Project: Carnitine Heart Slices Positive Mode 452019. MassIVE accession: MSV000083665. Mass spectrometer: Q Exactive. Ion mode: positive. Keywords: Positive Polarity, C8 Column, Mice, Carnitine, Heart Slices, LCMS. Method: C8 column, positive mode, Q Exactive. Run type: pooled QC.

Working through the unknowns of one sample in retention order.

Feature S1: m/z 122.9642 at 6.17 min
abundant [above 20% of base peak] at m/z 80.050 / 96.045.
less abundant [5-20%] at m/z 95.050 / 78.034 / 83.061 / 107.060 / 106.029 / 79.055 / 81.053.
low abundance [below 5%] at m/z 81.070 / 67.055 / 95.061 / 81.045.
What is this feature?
No confident formula. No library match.

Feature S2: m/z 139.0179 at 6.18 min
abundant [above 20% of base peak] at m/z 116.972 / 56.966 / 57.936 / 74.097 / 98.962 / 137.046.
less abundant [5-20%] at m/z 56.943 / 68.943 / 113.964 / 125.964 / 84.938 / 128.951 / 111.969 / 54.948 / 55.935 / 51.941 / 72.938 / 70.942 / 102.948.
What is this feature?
Reads as inorganic or metal-containing ion.

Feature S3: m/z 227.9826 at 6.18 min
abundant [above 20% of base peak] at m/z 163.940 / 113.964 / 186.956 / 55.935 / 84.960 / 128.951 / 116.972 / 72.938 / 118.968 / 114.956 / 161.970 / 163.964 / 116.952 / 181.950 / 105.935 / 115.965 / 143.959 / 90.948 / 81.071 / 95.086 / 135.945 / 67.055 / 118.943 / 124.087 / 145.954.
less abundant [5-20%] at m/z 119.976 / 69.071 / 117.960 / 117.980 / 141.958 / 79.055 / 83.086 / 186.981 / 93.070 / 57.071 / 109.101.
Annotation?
Reads as inorganic or metal-containing ion.

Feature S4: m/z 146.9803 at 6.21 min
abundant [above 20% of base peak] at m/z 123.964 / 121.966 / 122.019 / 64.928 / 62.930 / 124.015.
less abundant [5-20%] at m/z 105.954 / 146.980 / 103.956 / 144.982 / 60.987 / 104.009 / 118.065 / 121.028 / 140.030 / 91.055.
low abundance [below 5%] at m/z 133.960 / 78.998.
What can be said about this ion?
Reads as inorganic or metal-containing ion. A better scan would help confirm this.

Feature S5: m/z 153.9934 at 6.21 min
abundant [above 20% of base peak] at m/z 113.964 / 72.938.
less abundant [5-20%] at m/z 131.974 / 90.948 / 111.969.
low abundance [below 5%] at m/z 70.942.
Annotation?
Reads as inorganic or metal-containing ion.

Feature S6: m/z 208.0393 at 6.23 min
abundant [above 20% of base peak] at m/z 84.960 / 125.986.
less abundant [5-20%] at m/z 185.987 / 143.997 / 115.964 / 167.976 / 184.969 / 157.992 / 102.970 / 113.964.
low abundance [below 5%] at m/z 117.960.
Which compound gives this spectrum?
Reads as inorganic or metal-containing ion.

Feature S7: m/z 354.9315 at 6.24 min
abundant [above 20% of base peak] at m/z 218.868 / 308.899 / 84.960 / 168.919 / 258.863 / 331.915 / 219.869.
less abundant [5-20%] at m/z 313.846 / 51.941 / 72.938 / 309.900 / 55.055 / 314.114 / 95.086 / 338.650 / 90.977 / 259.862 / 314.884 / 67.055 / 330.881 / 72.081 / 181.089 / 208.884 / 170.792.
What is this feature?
Reads as inorganic or metal-containing ion.

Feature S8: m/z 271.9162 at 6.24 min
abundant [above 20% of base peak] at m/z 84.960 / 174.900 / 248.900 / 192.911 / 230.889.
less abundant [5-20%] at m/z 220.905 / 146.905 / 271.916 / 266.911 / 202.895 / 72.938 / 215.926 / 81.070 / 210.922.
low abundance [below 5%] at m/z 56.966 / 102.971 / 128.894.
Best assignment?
Reads as inorganic or metal-containing ion.

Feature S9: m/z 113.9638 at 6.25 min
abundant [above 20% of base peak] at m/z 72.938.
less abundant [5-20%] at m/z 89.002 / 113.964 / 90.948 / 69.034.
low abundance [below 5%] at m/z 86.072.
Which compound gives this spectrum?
Reads as inorganic or metal-containing ion.

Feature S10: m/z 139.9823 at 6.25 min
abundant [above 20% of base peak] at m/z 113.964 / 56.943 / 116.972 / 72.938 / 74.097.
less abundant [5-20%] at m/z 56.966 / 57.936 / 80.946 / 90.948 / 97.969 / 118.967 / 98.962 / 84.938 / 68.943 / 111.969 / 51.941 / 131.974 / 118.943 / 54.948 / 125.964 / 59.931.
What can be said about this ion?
Reads as inorganic or metal-containing ion.

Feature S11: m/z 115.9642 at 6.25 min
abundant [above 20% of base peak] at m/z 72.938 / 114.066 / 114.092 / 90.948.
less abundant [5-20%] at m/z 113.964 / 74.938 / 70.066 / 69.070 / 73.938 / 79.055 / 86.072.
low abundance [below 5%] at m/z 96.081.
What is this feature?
No confident formula. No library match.

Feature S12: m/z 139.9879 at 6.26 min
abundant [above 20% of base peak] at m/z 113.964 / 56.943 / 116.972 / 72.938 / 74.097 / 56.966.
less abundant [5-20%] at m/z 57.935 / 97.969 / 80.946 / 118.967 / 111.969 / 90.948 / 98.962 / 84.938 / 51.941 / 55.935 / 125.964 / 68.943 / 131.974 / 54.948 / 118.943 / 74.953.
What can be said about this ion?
Reads as inorganic or metal-containing ion.

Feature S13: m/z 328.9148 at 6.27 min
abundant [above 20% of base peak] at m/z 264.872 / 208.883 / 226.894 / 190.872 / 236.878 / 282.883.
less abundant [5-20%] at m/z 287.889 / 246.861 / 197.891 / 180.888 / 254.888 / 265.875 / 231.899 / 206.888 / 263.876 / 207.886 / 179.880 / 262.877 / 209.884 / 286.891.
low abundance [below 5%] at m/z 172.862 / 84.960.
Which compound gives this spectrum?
Reads as inorganic or metal-containing ion.

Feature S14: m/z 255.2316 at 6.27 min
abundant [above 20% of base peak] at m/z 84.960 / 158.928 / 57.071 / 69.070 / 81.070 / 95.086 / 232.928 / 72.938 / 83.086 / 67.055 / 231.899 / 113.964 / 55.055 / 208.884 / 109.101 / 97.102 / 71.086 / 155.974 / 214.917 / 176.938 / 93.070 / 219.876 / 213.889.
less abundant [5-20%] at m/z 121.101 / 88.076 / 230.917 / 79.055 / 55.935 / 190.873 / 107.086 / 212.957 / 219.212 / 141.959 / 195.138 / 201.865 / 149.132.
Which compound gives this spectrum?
Composition C16H31O2+; not identified further. Much of the strong signal is not assigned to this ion.

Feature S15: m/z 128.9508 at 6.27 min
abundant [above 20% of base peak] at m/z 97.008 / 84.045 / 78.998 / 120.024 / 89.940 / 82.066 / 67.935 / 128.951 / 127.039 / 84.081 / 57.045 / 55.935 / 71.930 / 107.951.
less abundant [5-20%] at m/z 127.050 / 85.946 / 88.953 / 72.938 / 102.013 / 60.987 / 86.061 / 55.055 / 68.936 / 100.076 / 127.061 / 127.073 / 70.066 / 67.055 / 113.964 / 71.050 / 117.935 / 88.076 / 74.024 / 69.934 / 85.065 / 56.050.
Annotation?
Losses from the precursor: HNCO to 85.946. No confident formula. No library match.

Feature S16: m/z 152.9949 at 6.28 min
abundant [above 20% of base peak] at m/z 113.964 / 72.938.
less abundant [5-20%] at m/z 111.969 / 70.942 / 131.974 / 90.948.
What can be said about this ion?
Reads as inorganic or metal-containing ion.
